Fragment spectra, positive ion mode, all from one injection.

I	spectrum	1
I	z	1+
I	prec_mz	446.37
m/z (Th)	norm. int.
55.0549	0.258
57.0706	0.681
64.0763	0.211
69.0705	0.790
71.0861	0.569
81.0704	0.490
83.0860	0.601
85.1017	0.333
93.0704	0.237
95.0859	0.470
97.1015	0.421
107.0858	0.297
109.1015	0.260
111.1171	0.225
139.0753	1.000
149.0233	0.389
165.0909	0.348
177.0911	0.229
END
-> By mass alone: 111.1171 C8H15+, 109.1015 C8H13+, 107.0858 C8H11+, 97.1015 C7H13+, 95.0859 C7H11+, 93.0704 C7H9+, 85.1017 C6H13+, 83.0860 C6H11+, 81.0704 C6H9+, 71.0861 C5H11+, 69.0705 C5H9+, 57.0706 C4H9+, 55.0549 C4H7+. Formula: undetermined. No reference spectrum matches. Retention 533 s.

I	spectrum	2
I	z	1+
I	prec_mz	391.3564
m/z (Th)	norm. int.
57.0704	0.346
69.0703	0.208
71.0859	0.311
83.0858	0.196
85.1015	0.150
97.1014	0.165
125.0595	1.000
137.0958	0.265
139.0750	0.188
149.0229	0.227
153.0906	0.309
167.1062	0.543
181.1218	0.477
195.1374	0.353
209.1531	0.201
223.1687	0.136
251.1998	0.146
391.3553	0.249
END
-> By mass alone: 97.1014 C7H13+, 85.1015 C6H13+, 83.0858 C6H11+, 71.0859 C5H11+, 69.0703 C5H9+, 57.0704 C4H9+. Formula: undetermined. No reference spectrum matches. Retention 536 s.

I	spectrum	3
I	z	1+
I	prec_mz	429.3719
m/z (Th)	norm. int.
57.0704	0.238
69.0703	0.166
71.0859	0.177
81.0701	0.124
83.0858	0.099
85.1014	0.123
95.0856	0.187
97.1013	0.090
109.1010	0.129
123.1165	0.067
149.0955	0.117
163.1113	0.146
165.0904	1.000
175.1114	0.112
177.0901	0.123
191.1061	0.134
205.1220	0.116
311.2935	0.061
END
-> By mass alone: 123.1165 C9H15+, 109.1010 C8H13+, 97.1013 C7H13+, 95.0856 C7H11+, 85.1014 C6H13+, 83.0858 C6H11+, 81.0701 C6H9+, 71.0859 C5H11+, 69.0703 C5H9+, 57.0704 C4H9+. Formula: undetermined. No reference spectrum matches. Retention 537 s.

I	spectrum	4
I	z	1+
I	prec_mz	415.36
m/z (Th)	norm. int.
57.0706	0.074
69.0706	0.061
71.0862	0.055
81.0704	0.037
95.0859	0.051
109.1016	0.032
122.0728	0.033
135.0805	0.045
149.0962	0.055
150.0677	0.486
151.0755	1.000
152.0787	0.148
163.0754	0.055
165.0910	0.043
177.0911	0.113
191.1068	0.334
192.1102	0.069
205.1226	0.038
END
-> By mass alone: 149.0962 C10H13O+, 95.0859 C7H11+, 71.0862 C5H11+, 69.0706 C5H9+, 57.0706 C4H9+. Formula: undetermined. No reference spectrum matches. Retention 534 s.

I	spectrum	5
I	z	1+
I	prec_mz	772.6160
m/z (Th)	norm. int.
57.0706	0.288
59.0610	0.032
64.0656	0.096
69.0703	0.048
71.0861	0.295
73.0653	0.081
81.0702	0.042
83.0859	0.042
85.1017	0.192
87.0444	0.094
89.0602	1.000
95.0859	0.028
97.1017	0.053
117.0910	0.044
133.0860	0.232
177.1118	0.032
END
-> By mass alone: 133.0860 C6H13O3+, 97.1017 C7H13+, 89.0602 C4H9O2+, 87.0444 C4H7O2+, 85.1017 C6H13+, 73.0653 C4H9O+, 71.0861 C5H11+, 57.0706 C4H9+. Formula: undetermined. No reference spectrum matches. Retention 533 s.

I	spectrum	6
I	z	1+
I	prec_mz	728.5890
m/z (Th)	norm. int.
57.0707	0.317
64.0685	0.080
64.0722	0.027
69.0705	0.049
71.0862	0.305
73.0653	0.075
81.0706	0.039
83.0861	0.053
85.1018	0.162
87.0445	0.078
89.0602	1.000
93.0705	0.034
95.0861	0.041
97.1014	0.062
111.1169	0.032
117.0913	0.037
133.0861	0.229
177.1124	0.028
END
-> By mass alone: 133.0861 C6H13O3+, 97.1014 C7H13+, 89.0602 C4H9O2+, 87.0445 C4H7O2+, 85.1018 C6H13+, 83.0861 C6H11+, 73.0653 C4H9O+, 71.0862 C5H11+. Formula: undetermined. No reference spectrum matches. Retention 534 s.

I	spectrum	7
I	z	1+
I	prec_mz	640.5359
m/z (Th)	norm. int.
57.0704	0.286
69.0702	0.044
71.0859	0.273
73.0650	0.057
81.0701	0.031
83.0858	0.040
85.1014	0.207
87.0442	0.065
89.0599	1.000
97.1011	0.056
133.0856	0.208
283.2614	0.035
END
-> By mass alone: 97.1011 C7H13+, 89.0599 C4H9O2+, 87.0442 C4H7O2+, 85.1014 C6H13+, 73.0650 C4H9O+, 71.0859 C5H11+, 57.0704 C4H9+. Formula: undetermined. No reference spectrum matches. Retention 531 s.

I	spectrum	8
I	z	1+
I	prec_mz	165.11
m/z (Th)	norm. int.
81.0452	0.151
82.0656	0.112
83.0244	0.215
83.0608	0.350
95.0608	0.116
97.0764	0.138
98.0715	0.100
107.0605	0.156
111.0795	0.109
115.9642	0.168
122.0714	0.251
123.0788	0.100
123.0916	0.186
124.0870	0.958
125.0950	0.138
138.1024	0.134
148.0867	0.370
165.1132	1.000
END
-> By mass alone: 98.0715 C4H8N3+, 97.0764 C5H9N2+, 83.0608 C4H7N2+, 82.0656 C5H8N+. Formula: undetermined. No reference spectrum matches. Retention 536 s.

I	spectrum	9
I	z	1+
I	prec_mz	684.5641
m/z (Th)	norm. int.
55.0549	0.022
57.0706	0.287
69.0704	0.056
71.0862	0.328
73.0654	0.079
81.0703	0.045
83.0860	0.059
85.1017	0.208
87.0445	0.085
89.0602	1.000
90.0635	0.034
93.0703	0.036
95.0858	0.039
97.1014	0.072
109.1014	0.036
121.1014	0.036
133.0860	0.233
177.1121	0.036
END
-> By mass alone: 133.0860 C6H13O3+, 97.1014 C7H13+, 89.0602 C4H9O2+, 87.0445 C4H7O2+, 85.1017 C6H13+, 83.0860 C6H11+, 73.0654 C4H9O+, 71.0862 C5H11+, 69.0704 C5H9+, 57.0706 C4H9+. Formula: undetermined. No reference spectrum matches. Retention 535 s.

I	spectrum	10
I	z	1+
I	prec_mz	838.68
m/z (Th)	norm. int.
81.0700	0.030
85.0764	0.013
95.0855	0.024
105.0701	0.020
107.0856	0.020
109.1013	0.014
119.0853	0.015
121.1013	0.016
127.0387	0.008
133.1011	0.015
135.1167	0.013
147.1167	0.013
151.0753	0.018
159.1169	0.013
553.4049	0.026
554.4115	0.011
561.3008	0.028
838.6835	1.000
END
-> By mass alone: 159.1169 C12H15+, 147.1167 C11H15+, 135.1167 C10H15+, 133.1011 C10H13+, 119.0853 C9H11+, 109.1013 C8H13+, 107.0856 C8H11+, 105.0701 C8H9+, 95.0855 C7H11+, 85.0764 C4H9N2+, 81.0700 C6H9+. Formula: undetermined. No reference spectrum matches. Retention 531 s.

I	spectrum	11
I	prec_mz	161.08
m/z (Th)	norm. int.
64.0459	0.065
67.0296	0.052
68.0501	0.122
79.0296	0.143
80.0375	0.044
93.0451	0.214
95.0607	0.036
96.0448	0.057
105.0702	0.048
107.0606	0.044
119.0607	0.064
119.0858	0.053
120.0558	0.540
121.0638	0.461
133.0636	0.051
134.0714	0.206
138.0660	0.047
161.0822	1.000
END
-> By mass alone: 107.0606 C6H7N2+, 96.0448 C5H6NO+, 95.0607 C5H7N2+, 93.0451 C5H5N2+, 79.0296 C4H3N2+, 68.0501 C4H6N+, 67.0296 C3H3N2+. Formula: undetermined. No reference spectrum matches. Retention 534 s.

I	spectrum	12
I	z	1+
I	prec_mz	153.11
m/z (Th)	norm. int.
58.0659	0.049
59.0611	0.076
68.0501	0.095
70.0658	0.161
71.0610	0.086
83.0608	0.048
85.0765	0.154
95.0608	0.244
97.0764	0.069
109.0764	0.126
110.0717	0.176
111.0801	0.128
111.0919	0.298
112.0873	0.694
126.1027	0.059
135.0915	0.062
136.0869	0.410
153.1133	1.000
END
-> By mass alone: 85.0765 C4H9N2+, 71.0610 C3H7N2+, 70.0658 C4H8N+, 59.0611 C2H7N2+, 58.0659 C3H8N+. Formula: undetermined. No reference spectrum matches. Retention 533 s.

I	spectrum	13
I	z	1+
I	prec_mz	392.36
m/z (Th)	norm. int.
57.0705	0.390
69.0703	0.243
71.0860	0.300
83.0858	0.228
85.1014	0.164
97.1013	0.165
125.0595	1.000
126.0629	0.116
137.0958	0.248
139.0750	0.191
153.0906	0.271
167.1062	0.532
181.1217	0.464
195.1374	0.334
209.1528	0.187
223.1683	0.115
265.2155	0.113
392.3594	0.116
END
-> By mass alone: 97.1013 C7H13+, 85.1014 C6H13+, 83.0858 C6H11+, 71.0860 C5H11+, 69.0703 C5H9+, 57.0705 C4H9+. Formula: undetermined. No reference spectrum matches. Retention 530 s.

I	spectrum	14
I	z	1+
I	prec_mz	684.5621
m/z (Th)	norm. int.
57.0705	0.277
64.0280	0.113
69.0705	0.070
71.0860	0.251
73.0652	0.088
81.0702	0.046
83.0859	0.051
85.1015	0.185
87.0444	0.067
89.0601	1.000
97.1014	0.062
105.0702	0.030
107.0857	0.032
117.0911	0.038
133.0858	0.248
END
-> By mass alone: 97.1014 C7H13+, 89.0601 C4H9O2+, 87.0444 C4H7O2+, 85.1015 C6H13+, 83.0859 C6H11+, 73.0652 C4H9O+, 71.0860 C5H11+, 69.0705 C5H9+, 57.0705 C4H9+. Formula: undetermined. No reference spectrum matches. Retention 532 s.

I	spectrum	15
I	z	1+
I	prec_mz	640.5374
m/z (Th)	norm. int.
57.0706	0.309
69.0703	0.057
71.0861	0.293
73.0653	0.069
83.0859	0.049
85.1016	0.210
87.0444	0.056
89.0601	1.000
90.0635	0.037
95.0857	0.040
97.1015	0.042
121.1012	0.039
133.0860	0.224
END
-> By mass alone: 133.0860 C6H13O3+, 89.0601 C4H9O2+, 87.0444 C4H7O2+, 85.1016 C6H13+, 73.0653 C4H9O+, 71.0861 C5H11+, 69.0703 C5H9+, 57.0706 C4H9+. Formula: undetermined. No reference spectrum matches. Retention 536 s.

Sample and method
Source: Euphorbiaceae
MS platform: Q-Exactive Plus
Preparation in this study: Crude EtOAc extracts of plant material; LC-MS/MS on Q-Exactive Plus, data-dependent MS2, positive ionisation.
Setting: New Caledonia
Extract: ethyl acetate
Material: plant crude extract
Method: Q-Exactive Plus, ddMS2, positive mode
Project: New Caledonian Euphorbiaceae part2
